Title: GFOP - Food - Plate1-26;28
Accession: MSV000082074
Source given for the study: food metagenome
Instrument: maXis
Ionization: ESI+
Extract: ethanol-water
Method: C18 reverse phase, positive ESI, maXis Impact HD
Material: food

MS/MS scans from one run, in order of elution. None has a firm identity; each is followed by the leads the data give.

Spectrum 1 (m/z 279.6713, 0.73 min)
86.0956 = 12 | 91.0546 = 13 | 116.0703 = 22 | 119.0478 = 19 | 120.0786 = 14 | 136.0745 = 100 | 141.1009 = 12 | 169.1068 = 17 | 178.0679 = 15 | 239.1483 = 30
Unknown.

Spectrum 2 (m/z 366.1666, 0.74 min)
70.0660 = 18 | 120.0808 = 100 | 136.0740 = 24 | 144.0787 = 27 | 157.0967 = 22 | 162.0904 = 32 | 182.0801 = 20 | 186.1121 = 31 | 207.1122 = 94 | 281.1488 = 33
Small ions: 120.0808 C8H10N+. Commonly read as 120.0808 (phenylalanine immonium), though other structures fit.

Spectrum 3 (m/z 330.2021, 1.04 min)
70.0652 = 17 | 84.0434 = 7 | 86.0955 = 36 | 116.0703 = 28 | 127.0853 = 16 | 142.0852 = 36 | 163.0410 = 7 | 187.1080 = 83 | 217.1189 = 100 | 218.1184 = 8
Main product ions: 142.0852 C7H12NO2+, 127.0853 C6H11N2O+, 116.0703 C5H10NO2+, 86.0955 C5H12N+, 84.0434 C4H6NO+, 70.0652 C4H8N+. Tentatively Ile-Pro-Thr, CCC(C)C(N)C(=O)N1CCCC1C(=O)NC(C(=O)O)C(C)O or a related isomer (C15H27N3O5, [M+H]+). Likely class: Carboxylic acids and derivatives.
